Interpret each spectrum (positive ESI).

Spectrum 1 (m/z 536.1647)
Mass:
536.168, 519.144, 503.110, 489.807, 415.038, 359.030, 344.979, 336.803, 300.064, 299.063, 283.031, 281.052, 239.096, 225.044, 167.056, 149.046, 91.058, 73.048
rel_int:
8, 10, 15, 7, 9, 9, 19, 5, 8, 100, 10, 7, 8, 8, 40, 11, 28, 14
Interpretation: Reads as siloxane background ion. Elutes at 481 s.

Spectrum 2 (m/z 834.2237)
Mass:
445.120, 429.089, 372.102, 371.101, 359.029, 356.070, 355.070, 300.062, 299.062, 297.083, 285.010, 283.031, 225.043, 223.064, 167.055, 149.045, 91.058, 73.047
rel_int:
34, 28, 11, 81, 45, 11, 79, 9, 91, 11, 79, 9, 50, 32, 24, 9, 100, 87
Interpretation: Reads as siloxane background ion. Elutes at 481 s.

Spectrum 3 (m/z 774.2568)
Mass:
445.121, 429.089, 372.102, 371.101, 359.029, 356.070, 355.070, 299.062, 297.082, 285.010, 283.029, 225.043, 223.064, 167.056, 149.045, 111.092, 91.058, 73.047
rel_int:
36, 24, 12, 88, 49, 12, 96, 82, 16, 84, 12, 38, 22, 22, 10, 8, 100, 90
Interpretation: Reads as siloxane background ion. Elutes at 481 s.

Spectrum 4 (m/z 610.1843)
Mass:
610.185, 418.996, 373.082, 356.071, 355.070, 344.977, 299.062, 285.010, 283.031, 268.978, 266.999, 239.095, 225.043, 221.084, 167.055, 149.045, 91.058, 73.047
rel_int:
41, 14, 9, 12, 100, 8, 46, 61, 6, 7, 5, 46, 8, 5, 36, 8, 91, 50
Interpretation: Reads as siloxane background ion. Elutes at 481 s.

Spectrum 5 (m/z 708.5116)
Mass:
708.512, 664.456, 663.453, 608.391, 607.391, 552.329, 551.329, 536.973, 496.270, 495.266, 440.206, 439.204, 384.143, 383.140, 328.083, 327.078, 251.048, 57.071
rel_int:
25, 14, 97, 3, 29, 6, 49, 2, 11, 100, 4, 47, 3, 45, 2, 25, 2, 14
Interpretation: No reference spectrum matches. Formula candidates: C37H75NO9P+ 0.15. Neutral losses: C2H7N to 663.453. Elutes at 482 s.

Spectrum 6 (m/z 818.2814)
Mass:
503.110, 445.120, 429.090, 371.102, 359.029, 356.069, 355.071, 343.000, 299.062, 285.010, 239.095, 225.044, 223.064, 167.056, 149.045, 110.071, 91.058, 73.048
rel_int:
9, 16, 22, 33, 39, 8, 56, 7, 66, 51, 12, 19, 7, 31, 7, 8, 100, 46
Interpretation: Reads as siloxane background ion. Elutes at 482 s.

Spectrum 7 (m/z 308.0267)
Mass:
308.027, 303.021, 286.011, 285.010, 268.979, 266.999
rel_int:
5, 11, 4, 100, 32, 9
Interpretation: Reads as siloxane background ion. Elutes at 483 s.

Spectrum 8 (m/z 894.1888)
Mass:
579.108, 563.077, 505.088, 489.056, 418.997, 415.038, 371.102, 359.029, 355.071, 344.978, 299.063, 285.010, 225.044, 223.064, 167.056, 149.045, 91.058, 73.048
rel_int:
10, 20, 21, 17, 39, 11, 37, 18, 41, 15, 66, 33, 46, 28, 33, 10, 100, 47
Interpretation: Reads as siloxane background ion. Elutes at 483 s.

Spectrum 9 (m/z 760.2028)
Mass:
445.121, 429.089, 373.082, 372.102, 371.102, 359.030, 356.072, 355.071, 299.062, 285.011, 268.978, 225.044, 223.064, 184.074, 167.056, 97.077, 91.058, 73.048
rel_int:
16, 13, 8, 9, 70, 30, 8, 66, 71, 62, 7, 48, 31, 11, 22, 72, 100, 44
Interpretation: Reads as siloxane background ion. Elutes at 483 s.

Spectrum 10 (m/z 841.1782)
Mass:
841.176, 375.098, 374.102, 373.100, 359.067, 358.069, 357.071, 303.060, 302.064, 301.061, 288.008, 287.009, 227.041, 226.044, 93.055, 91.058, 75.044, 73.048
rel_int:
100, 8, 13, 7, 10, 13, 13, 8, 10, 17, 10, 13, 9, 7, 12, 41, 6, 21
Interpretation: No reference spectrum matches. No confident formula. Elutes at 483 s.

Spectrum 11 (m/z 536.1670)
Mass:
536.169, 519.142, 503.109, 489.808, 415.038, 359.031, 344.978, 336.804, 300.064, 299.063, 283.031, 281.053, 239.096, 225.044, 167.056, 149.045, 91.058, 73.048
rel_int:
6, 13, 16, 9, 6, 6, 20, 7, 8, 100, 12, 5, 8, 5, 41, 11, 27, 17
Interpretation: Reads as siloxane background ion. Elutes at 483 s.

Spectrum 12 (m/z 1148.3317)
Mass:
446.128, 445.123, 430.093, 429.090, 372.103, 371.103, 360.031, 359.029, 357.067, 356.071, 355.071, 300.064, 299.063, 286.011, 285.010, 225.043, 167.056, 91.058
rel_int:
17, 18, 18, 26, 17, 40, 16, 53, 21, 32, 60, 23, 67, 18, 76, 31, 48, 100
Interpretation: Reads as siloxane background ion. Elutes at 484 s.

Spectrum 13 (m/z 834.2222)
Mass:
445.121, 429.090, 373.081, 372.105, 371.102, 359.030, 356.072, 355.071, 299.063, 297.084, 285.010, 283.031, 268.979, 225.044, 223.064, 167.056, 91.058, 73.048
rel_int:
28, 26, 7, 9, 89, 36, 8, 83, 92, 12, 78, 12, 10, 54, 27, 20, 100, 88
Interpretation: Reads as siloxane background ion. Elutes at 484 s.

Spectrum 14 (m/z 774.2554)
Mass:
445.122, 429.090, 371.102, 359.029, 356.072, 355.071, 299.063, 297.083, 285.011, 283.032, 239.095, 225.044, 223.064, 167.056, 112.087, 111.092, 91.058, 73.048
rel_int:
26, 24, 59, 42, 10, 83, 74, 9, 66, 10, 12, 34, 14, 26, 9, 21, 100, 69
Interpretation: Reads as siloxane background ion. Elutes at 484 s.

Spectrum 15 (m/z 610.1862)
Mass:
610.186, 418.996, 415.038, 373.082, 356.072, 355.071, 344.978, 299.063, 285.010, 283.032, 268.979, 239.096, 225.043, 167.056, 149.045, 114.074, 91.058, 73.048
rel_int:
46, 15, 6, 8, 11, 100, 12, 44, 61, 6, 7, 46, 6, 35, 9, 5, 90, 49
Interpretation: Reads as siloxane background ion. Elutes at 484 s.

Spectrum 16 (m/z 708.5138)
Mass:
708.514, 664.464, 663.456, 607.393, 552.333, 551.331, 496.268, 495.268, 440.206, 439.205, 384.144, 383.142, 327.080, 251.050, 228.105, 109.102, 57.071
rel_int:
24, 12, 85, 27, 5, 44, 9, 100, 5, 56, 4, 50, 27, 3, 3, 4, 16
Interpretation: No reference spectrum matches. Formula candidates: C37H75NO9P+ 0.33. Neutral losses: C2H7N to 663.456. Elutes at 484 s.

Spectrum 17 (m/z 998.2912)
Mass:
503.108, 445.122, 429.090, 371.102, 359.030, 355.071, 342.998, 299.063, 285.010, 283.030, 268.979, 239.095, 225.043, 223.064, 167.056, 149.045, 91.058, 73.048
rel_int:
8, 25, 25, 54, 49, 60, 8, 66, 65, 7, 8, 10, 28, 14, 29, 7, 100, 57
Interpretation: Reads as siloxane background ion. Elutes at 485 s.

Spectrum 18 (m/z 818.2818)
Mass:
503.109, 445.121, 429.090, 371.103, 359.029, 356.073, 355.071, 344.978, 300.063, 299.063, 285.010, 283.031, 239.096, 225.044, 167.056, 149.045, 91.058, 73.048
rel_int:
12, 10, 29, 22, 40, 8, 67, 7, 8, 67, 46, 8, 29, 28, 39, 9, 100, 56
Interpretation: Reads as siloxane background ion. Elutes at 485 s.

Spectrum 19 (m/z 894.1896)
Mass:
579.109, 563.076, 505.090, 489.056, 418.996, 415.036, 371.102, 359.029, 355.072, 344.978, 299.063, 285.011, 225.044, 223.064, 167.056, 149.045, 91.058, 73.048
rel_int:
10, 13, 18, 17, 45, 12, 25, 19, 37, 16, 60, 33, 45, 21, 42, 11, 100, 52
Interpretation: Reads as siloxane background ion. Elutes at 486 s.

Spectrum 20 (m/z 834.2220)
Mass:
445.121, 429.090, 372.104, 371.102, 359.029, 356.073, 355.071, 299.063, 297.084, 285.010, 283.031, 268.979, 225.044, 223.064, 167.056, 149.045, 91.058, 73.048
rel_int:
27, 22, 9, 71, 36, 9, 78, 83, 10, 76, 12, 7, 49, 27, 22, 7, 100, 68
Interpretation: Reads as siloxane background ion. Elutes at 486 s.

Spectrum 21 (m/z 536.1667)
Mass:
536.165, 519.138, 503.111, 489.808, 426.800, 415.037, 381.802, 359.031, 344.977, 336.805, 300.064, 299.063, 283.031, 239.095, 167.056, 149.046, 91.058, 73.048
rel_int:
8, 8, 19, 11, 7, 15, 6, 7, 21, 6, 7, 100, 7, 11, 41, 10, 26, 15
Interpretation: Reads as siloxane background ion. Elutes at 486 s.

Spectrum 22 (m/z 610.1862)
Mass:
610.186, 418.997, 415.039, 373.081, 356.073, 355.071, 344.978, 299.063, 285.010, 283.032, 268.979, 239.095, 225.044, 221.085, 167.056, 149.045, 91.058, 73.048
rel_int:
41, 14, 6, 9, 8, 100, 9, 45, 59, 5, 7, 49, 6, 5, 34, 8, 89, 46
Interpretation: Reads as siloxane background ion. Elutes at 487 s.

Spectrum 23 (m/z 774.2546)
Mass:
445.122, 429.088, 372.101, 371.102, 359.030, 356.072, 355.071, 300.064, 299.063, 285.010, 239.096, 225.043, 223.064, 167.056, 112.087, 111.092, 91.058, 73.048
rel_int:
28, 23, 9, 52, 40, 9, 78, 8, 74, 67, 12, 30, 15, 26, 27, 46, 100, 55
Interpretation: Reads as siloxane background ion. Elutes at 487 s.

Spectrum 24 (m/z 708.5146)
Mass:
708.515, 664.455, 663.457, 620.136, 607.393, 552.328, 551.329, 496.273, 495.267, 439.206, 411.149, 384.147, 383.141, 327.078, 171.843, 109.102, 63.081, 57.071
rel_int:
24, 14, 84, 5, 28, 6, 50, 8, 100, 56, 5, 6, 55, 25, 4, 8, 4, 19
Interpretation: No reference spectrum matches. Formula candidates: C37H75NO9P+ 0.25. Neutral losses: C2H7N to 663.457. Elutes at 487 s.

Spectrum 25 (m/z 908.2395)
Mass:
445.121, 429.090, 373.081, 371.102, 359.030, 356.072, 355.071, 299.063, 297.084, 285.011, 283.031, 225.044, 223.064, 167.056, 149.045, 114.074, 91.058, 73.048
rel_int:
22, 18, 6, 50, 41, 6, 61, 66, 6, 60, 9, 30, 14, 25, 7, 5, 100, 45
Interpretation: Reads as siloxane background ion. Elutes at 488 s.

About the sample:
Species: Homo sapiens
Treatment: metformin
Method: positive mode LC-MS, Q Exactive
Material: cancer cell extract
Title: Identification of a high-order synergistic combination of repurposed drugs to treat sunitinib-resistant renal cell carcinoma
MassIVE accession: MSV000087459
